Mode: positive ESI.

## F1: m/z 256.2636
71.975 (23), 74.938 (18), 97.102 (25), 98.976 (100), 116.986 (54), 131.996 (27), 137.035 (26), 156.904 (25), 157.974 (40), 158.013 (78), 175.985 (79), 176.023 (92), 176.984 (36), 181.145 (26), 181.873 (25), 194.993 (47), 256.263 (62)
Ion formula C16H34NO+; adduct and structure open. This ion alone may not settle the call. Some main peaks are unassigned, so the spectrum may be mixed. RT 5.2 min. CE 30.

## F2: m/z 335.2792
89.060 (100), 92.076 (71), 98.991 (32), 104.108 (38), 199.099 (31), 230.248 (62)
Best ion formula, uncertain: C18H39O5+. Some main peaks are unassigned, so the spectrum may be mixed. RT 5.1 min. CE 30.

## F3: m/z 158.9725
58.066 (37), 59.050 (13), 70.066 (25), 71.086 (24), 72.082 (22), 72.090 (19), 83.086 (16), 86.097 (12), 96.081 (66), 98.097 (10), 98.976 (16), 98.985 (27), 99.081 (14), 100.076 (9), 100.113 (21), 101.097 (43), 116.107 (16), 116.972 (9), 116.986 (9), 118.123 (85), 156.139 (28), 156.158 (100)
No formula scored well. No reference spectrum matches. The spectrum may be mixed. RT 5.3 min. CE 30.

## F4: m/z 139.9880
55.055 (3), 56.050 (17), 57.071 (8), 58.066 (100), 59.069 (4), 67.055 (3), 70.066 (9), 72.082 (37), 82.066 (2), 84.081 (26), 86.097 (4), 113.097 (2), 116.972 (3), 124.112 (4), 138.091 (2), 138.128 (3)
No formula scored well. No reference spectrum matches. RT 5.3 min. CE 30.

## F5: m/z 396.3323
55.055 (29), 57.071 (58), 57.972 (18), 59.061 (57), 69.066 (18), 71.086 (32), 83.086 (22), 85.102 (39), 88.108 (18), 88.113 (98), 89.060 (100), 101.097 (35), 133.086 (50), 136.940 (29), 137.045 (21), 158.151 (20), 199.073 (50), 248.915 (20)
Peaks explained: 133.086 C6H13O3+, 101.097 C6H13O+, 89.060 C4H9O2+, 85.102 C6H13+, 71.086 C5H11+, 57.071 C4H9+. Best ion formula, uncertain: C20H46NO6+. RT 5.0 min. CE 30.

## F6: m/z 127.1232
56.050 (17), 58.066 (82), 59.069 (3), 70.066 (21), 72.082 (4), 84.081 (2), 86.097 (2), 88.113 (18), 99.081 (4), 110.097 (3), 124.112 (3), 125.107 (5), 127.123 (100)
Peaks explained: 88.113 C5H14N+, 70.066 C4H8N+, 58.066 C3H8N+. Likely formula C7H14N2 ([M+H]+, ion C7H15N2+). RT 5.2 min. CE 30.

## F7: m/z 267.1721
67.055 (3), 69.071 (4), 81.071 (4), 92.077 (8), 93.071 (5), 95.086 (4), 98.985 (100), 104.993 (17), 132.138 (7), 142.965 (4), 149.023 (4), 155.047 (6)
[M+H]+ of C12H27O4P; best candidate, uncertain: Tributyl phosphate, CCCCOP(=O)(OCCCC)OCCCC. Likely class: Organic phosphoric acids and derivatives. RT 5.1 min. CE 30.
Structure candidates for C12H27O4P [M+H]+, most likely first: Tributyl phosphate, CCCCOP(=O)(OCCCC)OCCCC, p=0.64 | Triisobutyl phosphate, CC(C)COP(=O)(OCC(C)C)OCC(C)C, p=0.06 | none of these, p=0.30

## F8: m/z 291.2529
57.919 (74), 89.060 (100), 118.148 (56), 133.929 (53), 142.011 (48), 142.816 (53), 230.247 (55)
Ion formula C16H35O4+; adduct and structure open. A better scan would help confirm this. Some main peaks are unassigned, so the spectrum may be mixed. RT 5.3 min. CE 30.

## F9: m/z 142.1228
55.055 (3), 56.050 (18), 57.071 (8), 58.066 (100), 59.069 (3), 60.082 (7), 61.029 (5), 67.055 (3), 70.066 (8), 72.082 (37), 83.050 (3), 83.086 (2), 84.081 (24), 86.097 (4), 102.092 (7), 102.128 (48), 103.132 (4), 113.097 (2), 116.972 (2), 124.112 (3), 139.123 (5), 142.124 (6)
Likely formula C8H15NO ([M+H]+, ion C8H16NO+). The spectrum may be mixed. RT 5.1 min. CE 30.

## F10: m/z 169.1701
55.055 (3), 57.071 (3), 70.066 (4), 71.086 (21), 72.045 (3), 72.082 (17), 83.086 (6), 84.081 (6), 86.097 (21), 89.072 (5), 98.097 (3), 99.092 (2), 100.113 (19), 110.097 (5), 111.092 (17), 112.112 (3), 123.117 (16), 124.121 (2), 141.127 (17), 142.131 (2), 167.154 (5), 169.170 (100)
Losses from the precursor: C3H9N to 110.097. Peaks explained: 86.097 C5H12N+, 71.086 C5H11+. Best ion formula, uncertain: C10H21N2+. RT 5.0 min. CE 30.

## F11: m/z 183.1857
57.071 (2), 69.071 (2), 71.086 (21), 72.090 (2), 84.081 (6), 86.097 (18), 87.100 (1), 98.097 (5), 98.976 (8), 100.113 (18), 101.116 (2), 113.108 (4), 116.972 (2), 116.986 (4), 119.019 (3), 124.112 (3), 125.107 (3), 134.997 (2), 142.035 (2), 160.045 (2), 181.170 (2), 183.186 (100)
Losses from the precursor: C3H9N to 124.112. Fragment formulas: 113.108 C6H13N2+, 100.113 C6H14N+, 98.097 C6H12N+, 86.097 C5H12N+, 84.081 C5H10N+, 71.086 C5H11+. Likely formula C11H22N2 ([M+H]+, ion C11H23N2+). RT 5.1 min. CE 30.

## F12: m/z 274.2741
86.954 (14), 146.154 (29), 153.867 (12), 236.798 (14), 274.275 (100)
Ion formula C16H36NO2+; adduct and structure open. RT 5.2 min. CE 30.

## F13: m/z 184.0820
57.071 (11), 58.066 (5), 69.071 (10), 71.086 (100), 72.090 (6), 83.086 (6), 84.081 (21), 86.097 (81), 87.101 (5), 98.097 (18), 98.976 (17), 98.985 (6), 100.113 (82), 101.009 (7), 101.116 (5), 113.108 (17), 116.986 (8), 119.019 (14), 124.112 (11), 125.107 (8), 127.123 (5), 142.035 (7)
Fragments with one fitting formula: 113.108 C6H13N2+. No formula scored well. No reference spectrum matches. The spectrum may be mixed. RT 5.1 min. CE 30.

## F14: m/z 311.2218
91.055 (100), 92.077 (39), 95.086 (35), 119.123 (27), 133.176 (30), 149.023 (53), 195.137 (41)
Best ion formula, uncertain: C18H31O4+. A better scan would help confirm this. RT 5.1 min. CE 30.

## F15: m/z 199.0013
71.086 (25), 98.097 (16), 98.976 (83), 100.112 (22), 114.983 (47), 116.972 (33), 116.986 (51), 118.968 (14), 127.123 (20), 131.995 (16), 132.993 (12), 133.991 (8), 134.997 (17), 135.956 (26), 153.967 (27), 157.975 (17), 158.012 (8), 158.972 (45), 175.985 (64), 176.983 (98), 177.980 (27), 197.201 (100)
Reads as inorganic or metal-containing ion. A better scan would help confirm this. RT 5.2 min. CE 30.

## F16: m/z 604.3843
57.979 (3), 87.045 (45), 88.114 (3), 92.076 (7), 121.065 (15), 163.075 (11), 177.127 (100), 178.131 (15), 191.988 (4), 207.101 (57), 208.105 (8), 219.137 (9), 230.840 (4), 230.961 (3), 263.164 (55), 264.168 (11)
Fragments with one fitting formula: 121.065 C8H9O+, 87.045 C4H7O2+. No formula scored well. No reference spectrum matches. RT 5.2 min. CE 30.

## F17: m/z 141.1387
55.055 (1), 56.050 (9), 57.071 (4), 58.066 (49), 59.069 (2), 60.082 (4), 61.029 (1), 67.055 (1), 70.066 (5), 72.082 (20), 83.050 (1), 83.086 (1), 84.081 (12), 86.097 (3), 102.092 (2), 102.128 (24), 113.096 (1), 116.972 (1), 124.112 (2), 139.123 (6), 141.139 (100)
Likely formula C8H16N2 ([M+H]+, ion C8H17N2+). RT 5.3 min. CE 30.

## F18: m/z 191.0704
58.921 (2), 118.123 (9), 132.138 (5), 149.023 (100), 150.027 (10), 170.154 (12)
Losses from the precursor: C3H6 to 149.023. No formula scored well. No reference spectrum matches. RT 5.0 min. CE 30.

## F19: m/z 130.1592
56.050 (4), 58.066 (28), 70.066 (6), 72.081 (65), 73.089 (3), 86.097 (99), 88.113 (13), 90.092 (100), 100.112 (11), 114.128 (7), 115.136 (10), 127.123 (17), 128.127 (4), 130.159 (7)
Losses from the precursor: C3H6 to 88.113. Ion formula C8H20N+; adduct and structure open. Likely class: Organonitrogen compounds. RT 5.3 min. CE 30.
Structure candidates for C8H20N [M]+, most likely first: diethyl-methyl-propylazanium, CCC[N+](C)(CC)CC, p=0.06 | Tetraethylammonium, CC[N+](CC)(CC)CC, p=0.04 | none of these, p=0.90

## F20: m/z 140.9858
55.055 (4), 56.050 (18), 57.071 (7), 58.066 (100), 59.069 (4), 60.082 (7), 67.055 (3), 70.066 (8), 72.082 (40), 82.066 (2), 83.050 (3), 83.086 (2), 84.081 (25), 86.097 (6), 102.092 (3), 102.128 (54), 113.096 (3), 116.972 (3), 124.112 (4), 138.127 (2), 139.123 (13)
No formula scored well. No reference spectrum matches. The spectrum may be mixed. RT 5.1 min. CE 30.

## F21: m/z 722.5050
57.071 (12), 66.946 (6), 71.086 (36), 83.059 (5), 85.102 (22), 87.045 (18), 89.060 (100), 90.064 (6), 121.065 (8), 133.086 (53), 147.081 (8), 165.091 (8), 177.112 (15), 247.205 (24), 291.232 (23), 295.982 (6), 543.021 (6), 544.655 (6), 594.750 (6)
Peaks explained: 133.086 C6H13O3+, 89.060 C4H9O2+. Tentatively CCCCCCCCCc1ccc(OCCOCCOCCOCCOCCOCCOCCOCCOCCOCCOCCO)cc1 or a related isomer (C37H68O12, [M+NH4]+). RT 5.1 min. CE 30.
Structure candidates for C37H68O12 [M+NH4]+, most likely first: CCCCCCCCCc1ccc(OCCOCCOCCOCCOCCOCCOCCOCCOCCOCCOCCO)cc1, p=0.37 | CCCCCCC(C)(C)c1ccc(OCCOCCOCCOCCOCCOCCOCCOCCOCCOCCOCCO)cc1, p=0.11 | CCC(C)CCC(CC)c1ccc(OCCOCCOCCOCCOCCOCCOCCOCCOCCOCCOCCO)cc1, p=0.06 | none of these, p=0.46

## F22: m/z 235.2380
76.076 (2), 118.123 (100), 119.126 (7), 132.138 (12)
Best ion formula, uncertain: C12H31N2O2+. This spectrum alone may not be enough to confirm it. RT 5.3 min. CE 30.

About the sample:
Species: Homo sapiens
Acquired on: Thermo Q Exactive Orbitrap
Sample metadata: genotype: IFITM3 overexpression; strain: K562; material: cultured cells; group: K562 Oe-IFITM3; chromatography: Reversed phase; ACQUITY UPLC HSS T3 (150 x 2.1mm,1.8um)
Project: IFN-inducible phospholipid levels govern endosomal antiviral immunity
